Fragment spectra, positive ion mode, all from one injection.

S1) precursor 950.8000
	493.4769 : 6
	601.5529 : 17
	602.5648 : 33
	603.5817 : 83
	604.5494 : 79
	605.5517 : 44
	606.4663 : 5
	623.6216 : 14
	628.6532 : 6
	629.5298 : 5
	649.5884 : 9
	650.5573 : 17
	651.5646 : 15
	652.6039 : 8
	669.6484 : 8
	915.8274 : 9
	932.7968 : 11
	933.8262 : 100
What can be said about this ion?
Best ion formula, uncertain: C61H106NO6+. What was isolated is the M+2 isotope of that ion. (p = 0.60). Retention time: 4118 s.

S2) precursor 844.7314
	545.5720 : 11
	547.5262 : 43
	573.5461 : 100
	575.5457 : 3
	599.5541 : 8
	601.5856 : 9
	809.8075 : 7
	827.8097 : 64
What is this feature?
Composition C53H98NO6+; not identified further. This scan alone may not settle the call. Retention time: 4080 s.

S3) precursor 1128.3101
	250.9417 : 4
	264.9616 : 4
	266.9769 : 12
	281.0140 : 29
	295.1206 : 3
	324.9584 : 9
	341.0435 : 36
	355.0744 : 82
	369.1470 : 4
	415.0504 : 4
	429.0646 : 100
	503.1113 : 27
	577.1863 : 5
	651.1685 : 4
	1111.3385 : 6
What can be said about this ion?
Likely siloxane background ion. This scan alone may not settle the call. (p = 0.93). Retention time: 4089 s.

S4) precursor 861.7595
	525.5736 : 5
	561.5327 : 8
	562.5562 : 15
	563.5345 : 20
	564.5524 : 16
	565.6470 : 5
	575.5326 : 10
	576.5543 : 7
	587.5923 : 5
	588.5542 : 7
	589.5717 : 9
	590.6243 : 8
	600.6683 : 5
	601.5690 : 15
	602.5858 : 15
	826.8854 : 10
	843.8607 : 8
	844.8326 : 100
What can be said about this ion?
Best ion formula, uncertain: C53H101N2O6+. This ion alone may not settle the call. Retention time: 4124 s.

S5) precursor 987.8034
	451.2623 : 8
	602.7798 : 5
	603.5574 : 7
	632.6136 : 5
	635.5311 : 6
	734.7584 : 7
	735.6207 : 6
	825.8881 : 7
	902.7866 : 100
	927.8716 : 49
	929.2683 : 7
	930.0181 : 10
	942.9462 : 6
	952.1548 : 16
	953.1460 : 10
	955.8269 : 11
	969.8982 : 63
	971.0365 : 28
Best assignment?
Best ion formula, uncertain: C56H112N2O9P+. Retention time: 4118 s.

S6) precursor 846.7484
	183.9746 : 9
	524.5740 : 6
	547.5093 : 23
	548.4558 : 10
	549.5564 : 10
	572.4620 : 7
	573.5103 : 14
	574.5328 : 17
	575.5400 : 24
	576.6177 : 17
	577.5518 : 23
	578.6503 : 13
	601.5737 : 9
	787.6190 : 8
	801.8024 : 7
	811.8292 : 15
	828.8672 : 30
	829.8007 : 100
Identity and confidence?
Best ion formula, uncertain: C53H100NO6+. Retention time: 4067 s.

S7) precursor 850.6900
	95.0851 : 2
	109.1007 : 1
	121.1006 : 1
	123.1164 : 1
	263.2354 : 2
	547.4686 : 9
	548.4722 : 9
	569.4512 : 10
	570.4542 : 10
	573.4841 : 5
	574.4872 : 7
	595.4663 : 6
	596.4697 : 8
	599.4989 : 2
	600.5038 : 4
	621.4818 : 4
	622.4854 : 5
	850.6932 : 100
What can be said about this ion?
Best ion formula, uncertain: C53H94NaO6+. What was isolated is the M+1 isotope of that ion. (p = 0.74). Retention time: 4086 s.

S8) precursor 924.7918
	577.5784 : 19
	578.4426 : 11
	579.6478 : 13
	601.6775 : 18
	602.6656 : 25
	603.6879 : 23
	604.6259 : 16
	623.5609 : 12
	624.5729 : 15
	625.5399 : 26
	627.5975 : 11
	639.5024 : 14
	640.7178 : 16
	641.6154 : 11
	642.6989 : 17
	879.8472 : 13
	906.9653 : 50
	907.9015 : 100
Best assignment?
Best ion formula, uncertain: C59H106NO6+. This scan alone may not settle the call. Retention time: 4099 s.

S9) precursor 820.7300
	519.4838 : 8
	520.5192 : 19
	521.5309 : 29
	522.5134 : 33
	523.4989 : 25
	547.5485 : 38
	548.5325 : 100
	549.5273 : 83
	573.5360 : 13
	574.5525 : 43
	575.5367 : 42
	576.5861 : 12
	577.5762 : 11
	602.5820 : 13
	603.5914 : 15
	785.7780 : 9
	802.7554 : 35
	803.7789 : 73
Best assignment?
Best ion formula, uncertain: C51H98NO6+. This scan alone may not settle the call. Retention time: 4072 s.

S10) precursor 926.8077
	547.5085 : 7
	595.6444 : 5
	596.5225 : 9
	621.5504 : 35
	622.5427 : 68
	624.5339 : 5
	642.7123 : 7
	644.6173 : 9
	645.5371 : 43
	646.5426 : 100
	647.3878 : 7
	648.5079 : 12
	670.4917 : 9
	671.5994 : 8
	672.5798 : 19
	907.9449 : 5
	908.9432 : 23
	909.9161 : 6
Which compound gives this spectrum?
Composition C59H108NO6+; not identified further. This scan alone may not settle the call. Retention time: 4084 s.

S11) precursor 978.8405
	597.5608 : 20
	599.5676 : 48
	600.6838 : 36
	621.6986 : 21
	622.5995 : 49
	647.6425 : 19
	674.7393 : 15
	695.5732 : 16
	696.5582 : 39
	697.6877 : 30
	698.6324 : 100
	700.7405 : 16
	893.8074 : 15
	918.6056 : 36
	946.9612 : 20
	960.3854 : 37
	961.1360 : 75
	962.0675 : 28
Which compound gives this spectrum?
Composition C63H112NO6+; not identified further. Retention time: 4108 s.

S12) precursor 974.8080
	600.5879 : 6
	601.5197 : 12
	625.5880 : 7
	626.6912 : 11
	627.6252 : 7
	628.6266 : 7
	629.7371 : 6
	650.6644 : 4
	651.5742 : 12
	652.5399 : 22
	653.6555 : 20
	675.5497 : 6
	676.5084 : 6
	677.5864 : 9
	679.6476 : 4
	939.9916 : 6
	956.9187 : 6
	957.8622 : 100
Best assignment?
Best ion formula, uncertain: C63H108NO6+. Much of the strong signal is not assigned to this ion. Retention time: 4117 s.

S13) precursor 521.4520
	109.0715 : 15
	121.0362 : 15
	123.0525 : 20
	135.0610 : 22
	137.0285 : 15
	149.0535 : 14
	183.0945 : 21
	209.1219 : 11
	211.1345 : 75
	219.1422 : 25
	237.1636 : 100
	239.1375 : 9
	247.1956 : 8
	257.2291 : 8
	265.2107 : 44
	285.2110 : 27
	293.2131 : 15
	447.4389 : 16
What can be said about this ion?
Composition C33H61O4+; not identified further. This scan alone may not settle the call. Retention time: 4126 s.

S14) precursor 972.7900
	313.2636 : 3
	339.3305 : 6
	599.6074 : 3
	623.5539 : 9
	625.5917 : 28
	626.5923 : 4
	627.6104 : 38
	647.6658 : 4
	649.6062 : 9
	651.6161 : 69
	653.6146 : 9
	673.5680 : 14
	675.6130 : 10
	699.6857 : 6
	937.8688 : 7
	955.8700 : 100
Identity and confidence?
Best ion formula, uncertain: C63H106NO6+. This scan alone may not settle the call. Retention time: 4123 s.

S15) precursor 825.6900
	95.0851 : 2 "C7H11+"
	97.1008 : 1 "C7H13+"
	109.1009 : 1 "C8H13+"
	121.1005 : 1 "C9H13+"
	123.1161 : 1 "C9H15+"
	135.1163 : 1 "C10H15+"
	184.0722 : 1
	237.2200 : 2 "C16H29O+"
	521.4532 : 6
	543.4355 : 5
	547.4681 : 7
	549.4842 : 14
	550.4897 : 1
	569.4510 : 8 "C35H62NaO4+"
	571.4665 : 14
	575.5001 : 5
	597.4812 : 6 "C37H66NaO4+"
	825.6895 : 100 "C51H94NaO6+ (precursor)"
What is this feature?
Best ion formula, uncertain: C51H94NaO6+. Retention time: 4128 s.

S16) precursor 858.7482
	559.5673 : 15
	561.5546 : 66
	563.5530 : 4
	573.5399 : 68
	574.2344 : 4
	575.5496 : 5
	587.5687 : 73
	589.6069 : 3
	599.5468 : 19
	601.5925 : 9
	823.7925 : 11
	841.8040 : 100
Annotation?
Best ion formula, uncertain: C54H100NO6+. Much of the strong signal is not assigned to this ion. Retention time: 4110 s.

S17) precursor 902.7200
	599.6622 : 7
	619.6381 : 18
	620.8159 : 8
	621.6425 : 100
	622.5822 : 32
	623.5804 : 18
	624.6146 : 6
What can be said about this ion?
Best ion formula, uncertain: C58H96NO6+. This scan alone may not settle the call. Retention time: 4108 s.

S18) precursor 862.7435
	95.0852 : 9 "C7H11+"
	97.1003 : 5 "C7H13+"
	109.1003 : 7 "C8H13+"
	111.1163 : 4
	121.0997 : 5 "C9H13+"
	135.1162 : 5 "C10H15+"
	137.1317 : 4 "C10H17+"
	139.1489 : 4
	184.0719 : 13 "C9H12O4+•"
	207.9977 : 11
	257.2372 : 4
	265.2524 : 7 "C18H33O+"
	313.2722 : 24 "C19H37O3+"
	339.2872 : 12 "C21H39O3+"
	509.9392 : 3
	577.5148 : 100 "C37H69O4+"
	603.5297 : 5 "C39H71O4+"
	655.5573 : 4
What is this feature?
Best ion formula, uncertain: C53H100NO7+. Retention time: 4070 s.

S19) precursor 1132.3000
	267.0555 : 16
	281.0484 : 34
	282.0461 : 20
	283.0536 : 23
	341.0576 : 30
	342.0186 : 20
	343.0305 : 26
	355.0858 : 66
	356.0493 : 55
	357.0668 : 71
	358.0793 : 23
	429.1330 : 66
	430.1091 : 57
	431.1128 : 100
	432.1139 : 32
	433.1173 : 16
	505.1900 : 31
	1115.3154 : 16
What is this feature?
Likely siloxane background ion. This scan alone may not settle the call. (p = 0.93). Retention time: 4090 s.

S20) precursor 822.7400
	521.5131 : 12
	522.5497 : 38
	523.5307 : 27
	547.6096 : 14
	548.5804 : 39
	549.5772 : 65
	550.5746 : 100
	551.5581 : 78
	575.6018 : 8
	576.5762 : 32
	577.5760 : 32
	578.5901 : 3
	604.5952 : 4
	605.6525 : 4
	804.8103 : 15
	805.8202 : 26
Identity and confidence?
Best ion formula, uncertain: C51H98NO6+. What was isolated is the M+2 isotope of that ion. Retention time: 4124 s.

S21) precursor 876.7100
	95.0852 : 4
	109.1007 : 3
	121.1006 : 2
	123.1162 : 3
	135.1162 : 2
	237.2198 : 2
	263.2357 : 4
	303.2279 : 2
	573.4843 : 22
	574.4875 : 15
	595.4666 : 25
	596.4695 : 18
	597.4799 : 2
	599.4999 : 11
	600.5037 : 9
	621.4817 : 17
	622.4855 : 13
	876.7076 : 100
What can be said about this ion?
Best ion formula, uncertain: C55H96NaO6+. Retention time: 4093 s.

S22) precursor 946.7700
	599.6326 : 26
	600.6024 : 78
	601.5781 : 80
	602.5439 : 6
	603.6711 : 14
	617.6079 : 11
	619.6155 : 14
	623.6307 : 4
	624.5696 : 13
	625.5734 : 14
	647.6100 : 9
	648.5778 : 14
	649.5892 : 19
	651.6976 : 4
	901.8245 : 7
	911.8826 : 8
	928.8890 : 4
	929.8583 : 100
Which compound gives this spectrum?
Best ion formula, uncertain: C61H102NO6+. What was isolated is the M+2 isotope of that ion. (p = 0.61). Retention time: 4070 s.

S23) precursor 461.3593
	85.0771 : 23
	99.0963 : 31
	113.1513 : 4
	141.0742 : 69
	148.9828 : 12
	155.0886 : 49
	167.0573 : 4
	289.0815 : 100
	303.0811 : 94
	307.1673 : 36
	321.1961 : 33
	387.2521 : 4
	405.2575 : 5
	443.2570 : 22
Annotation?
Composition C29H49O4+; not identified further. This scan alone may not settle the call. Much of the strong signal is not assigned to this ion. Retention time: 4119 s.

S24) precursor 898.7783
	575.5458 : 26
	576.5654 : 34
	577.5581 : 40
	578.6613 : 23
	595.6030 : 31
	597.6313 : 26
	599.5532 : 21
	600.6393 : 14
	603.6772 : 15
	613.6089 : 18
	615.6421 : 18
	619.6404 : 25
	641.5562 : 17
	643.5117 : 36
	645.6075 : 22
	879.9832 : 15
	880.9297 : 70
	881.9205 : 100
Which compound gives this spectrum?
Best ion formula, uncertain: C57H104NO6+. Retention time: 4089 s.

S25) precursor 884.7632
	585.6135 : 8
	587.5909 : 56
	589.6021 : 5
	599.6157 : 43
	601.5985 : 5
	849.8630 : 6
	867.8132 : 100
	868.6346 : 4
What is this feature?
Best ion formula, uncertain: C56H102NO6+. Much of the strong signal is not assigned to this ion. Retention time: 4122 s.

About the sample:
Sample origin: Mus musculus
Instrument: LTQ Orbitrap Velos
Study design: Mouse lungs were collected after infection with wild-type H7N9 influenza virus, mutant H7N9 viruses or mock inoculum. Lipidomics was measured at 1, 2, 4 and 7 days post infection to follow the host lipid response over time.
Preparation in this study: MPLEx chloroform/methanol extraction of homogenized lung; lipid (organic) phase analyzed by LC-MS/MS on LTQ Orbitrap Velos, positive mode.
This injection: method: lipidomics LC-MS/MS positive mode, LTQ Orbitrap Velos; time: 1 days; material: lung
Study: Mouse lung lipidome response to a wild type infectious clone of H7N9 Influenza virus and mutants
